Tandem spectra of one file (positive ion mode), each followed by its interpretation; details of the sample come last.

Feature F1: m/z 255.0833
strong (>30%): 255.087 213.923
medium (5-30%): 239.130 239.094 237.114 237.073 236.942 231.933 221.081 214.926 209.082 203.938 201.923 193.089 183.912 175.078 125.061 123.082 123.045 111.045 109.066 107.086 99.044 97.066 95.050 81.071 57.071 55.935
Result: Neutral losses: H2O to 237.073. Fragments with one fitting formula: 111.045 C6H7O2+, 109.066 C7H9O+, 97.066 C6H9O+, 95.050 C6H7O+, 81.071 C6H9+, 57.071 C4H9+. tR 63 s.

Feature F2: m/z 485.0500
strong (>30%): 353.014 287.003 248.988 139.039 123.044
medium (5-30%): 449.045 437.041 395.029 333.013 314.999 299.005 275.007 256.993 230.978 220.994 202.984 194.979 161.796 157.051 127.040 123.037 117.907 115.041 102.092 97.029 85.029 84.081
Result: Fragments with one fitting formula: 102.092 C5H12NO+, 97.029 C5H5O2+, 85.029 C4H5O2+, 84.081 C5H10N+. Formula candidates: C18H17N2O12S+ (96% of fragment height). tR 60 s.

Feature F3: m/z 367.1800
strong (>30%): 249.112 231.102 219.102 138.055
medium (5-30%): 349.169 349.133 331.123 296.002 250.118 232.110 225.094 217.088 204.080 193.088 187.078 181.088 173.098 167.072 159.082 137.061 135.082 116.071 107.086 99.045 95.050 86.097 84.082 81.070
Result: Fragments with one fitting formula: 137.061 C8H9O2+, 116.071 C5H10NO2+, 107.086 C8H11+, 99.045 C5H7O2+, 95.050 C6H7O+, 86.097 C5H12N+, 84.082 C5H10N+, 81.070 C6H9+. Often a marker: 86.097 (leucine or isoleucine immonium), 84.082 (lysine or pipecolate immonium); isomers are possible. Formula candidates: C17H27N4O3S+ (86% of fragment height). tR 111 s.

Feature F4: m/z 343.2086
strong (>30%): 183.099 [C8H16NaO3+]
medium (5-30%): 184.103 181.049
weak (<5%): 182.056 143.108 137.061 127.040 125.098 97.029
Result: Best ion formula, uncertain: C16H32NaO6+. tR 50 s.

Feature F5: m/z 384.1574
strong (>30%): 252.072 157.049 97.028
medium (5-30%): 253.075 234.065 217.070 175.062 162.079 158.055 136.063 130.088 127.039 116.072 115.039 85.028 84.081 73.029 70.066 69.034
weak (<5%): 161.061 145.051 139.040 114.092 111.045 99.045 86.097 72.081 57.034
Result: Fragments with one fitting formula: 115.039 C5H7O3+, 85.028 C4H5O2+, 84.081 C5H10N+, 73.029 C3H5O2+, 70.066 C4H8N+, 69.034 C4H5O+. Often a marker: 84.081 (lysine or pipecolate immonium); isomers are possible. Formula candidates: C17H26N3O5S+ (90% of fragment height). tR 32 s.

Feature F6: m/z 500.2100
strong (>30%): 137.060 [C8H9O2+]
medium (5-30%): 273.112 [C16H17O4+] 138.063
weak (<5%): 447.353 285.115 179.073 97.029 85.029
Result: Tentatively COc1cc(C(CO)C(O)c2ccc(OC3OC(CO)C(O)C(O)C3O)c(OC)c2)ccc1O or a related isomer (C23H30O11, [M+NH4]+). tR 36 s.
Candidates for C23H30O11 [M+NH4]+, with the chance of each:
Hovetrichoside A, COc1cc(C(CO)C(OC2OC(CO)C(O)C(O)C2O)c2ccc(O)c(OC)c2)ccc1O: 12%
COc1cc(C(CO)C(O)c2ccc(OC3OC(CO)C(O)C(O)C3O)c(OC)c2)ccc1O: 11%
other: 77%

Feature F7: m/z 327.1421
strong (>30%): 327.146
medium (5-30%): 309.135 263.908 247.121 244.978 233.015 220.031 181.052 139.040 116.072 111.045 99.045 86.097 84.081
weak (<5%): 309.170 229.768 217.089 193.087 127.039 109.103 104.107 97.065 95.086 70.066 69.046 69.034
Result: Fragments with one fitting formula: 139.040 C7H7O3+, 116.072 C5H10NO2+, 111.045 C6H7O2+, 104.107 C5H14NO+, 99.045 C5H7O2+, 97.065 C6H9O+, 95.086 C7H11+, 86.097 C5H12N+, 84.081 C5H10N+, 70.066 C4H8N+, 69.046 C3H5N2+, 69.034 C4H5O+. Often a marker: 104.107 (choline), 86.097 (leucine or isoleucine immonium), 84.081 (lysine or pipecolate immonium); isomers are possible. tR 82 s.

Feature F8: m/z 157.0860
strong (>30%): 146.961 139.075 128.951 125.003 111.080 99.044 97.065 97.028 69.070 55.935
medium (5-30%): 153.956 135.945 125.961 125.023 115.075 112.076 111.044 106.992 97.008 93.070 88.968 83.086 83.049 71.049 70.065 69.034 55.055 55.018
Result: Neutral losses: H2O to 139.075, C2H2O to 115.075, CH2O2 to 111.080, C2H4O2 to 97.065. Fragments with one fitting formula: 93.070 C7H9+, 83.086 C6H11+, 69.070 C5H9+, 55.055 C4H7+, 55.018 C3H3O+. tR 28 s.

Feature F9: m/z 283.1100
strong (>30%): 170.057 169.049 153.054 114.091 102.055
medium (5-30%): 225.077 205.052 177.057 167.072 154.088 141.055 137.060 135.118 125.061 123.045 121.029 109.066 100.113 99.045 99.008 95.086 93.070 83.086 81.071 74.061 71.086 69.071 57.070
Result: Fragments with one fitting formula: 125.061 C7H9O2+, 109.066 C7H9O+, 102.055 C4H8NO2+, 100.113 C6H14N+, 99.008 C4H3O3+, 95.086 C7H11+, 93.070 C7H9+, 83.086 C6H11+, 81.071 C6H9+, 74.061 C3H8NO+, 71.086 C5H11+, 69.071 C5H9+, 57.070 C4H9+. tR 54 s.

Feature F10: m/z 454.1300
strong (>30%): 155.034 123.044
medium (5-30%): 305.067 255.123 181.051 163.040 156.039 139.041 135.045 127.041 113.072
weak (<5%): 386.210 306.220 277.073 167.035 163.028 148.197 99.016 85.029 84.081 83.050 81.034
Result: Fragments with one fitting formula: 113.072 C5H9N2O+. Formula candidates: C19H24N3O8S+ (91% of fragment height). tR 89 s.

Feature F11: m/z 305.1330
strong (>30%): 186.076 [C8H12NO4+]
medium (5-30%): 269.112 [C12H17N2O5+] 241.118 [C11H17N2O4+] 211.108 [C10H15N2O3+] 187.080 130.050 [C5H8NO3+] 127.039 [C6H7O3+] 97.028 [C5H5O2+] 85.028 [C4H5O2+] 84.081 [C5H10N+]
weak (<5%): 287.128 270.117 212.111 186.053 143.035 142.086 130.086 127.016 125.023 116.070 115.039 99.044 98.984 84.044 81.033 73.029 70.065 69.034
Result: C12H21N2O7+; most likely C12H20N2O7 as [M+H]+. No structure assigned. tR 19 s.

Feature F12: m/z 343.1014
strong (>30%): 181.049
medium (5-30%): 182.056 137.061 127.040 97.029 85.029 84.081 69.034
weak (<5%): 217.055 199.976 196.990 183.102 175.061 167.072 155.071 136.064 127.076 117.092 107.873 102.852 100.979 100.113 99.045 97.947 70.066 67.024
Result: Neutral losses: C6H10O5 to 181.049. Fragments with one fitting formula: 97.029 C5H5O2+, 85.029 C4H5O2+, 84.081 C5H10N+, 69.034 C4H5O+. Formula candidates: C14H14F3N4O3+ (93% of fragment height). tR 44 s.

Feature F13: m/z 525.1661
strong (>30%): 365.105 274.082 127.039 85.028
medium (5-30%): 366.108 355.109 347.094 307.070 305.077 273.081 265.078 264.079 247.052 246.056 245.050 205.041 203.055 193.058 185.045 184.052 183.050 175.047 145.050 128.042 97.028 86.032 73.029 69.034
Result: Fragments with one fitting formula: 85.028 C4H5O2+, 73.029 C3H5O2+. tR 17 s.

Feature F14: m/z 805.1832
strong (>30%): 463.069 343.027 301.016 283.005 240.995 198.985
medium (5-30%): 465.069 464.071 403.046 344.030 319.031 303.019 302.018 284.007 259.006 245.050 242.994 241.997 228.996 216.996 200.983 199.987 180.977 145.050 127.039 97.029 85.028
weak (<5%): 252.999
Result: Fragments with one fitting formula: 97.029 C5H5O2+, 85.028 C4H5O2+. tR 18 s.

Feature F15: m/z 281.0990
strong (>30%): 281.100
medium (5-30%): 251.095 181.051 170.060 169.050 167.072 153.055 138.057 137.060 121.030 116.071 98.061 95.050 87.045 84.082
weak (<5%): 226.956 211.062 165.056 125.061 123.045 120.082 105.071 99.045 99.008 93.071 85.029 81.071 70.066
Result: Fragments with one fitting formula: 125.061 C7H9O2+, 123.045 C7H7O2+, 116.071 C5H10NO2+, 105.071 C8H9+, 99.045 C5H7O2+, 99.008 C4H3O3+, 95.050 C6H7O+, 93.071 C7H9+, 87.045 C4H7O2+, 85.029 C4H5O2+, 81.071 C6H9+, 70.066 C4H8N+. Often a marker: 70.066 (proline immonium); isomers are possible. tR 44 s.

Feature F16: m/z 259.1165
strong (>30%): 241.107 [C12H17O5+] 225.112 223.097 [C12H15O4+] 207.102 201.112 [C10H17O4+] 195.102 [C11H15O3+] 188.074 179.107 [C11H15O2+] 167.070 [C9H11O3+] 146.047 139.075 [C8H11O2+] 99.044 [C5H7O2+] 95.049 [C6H7O+] 93.070 [C7H9+]
medium (5-30%): 259.117 [precursor] 205.089 181.088 177.094 165.093 161.096 [C11H13O+] 153.091 137.060 [C8H9O2+] 127.075 [C7H11O2+] 123.082 121.065 [C8H9O+] 111.080 [C7H11O+] 109.065 [C7H9O+] 100.039
Result: Best ion formula, uncertain: C12H19O6+. tR 94 s.

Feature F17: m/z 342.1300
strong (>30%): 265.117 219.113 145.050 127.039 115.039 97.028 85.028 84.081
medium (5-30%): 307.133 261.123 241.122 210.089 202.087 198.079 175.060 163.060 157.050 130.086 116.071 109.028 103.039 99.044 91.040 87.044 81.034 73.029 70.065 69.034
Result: Neutral losses: C5H8O4 to 210.089. Fragments with one fitting formula: 116.071 C5H10NO2+, 115.039 C5H7O3+, 103.039 C4H7O3+, 91.040 C3H7O3+, 87.044 C4H7O2+, 85.028 C4H5O2+, 84.081 C5H10N+, 73.029 C3H5O2+, 70.065 C4H8N+. Often a marker: 84.081 (lysine or pipecolate immonium), 70.065 (proline immonium); isomers are possible. Formula candidates: C12H25NO8P+ (93% of fragment height); C14H20N3O7+ (96% of fragment height). tR 22 s.

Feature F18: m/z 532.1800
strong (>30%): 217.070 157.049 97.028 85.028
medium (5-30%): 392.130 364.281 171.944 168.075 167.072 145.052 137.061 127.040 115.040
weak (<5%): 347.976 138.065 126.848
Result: Fragments with one fitting formula: 137.061 C8H9O2+, 85.028 C4H5O2+. tR 37 s.

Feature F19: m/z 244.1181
strong (>30%): 227.092 [C11H15O5+] 211.097 209.081 [C11H13O4+] 123.082 113.060 [C6H9O2+] 99.044 [C5H7O2+] 86.096 [C5H12N+]
medium (5-30%): 209.121 193.086 181.089 167.070 [C9H11O3+] 165.093 163.075 [C10H11O2+] 151.076 [C9H11O2+] 149.098 139.077 135.082 125.060 [C7H9O2+] 123.045 111.081 [C7H11O+] 111.045 [C6H7O2+] 109.065 [C7H9O+] 107.085 [C8H11+] 101.061 [C5H9O2+] 97.029 [C5H5O2+] 95.086 [C7H11+] 95.049 [C6H7O+] 81.070 [C6H9+]
Result: Best ion formula, uncertain: C11H18NO5+. tR 89 s.

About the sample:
Sample origin: Homo sapiens
Instrument: Q Exactive
Preparation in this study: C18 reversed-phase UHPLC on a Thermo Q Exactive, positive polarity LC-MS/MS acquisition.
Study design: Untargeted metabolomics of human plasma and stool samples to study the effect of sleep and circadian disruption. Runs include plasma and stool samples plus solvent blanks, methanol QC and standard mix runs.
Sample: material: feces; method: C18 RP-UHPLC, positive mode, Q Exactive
Study: ONR HumanStudy
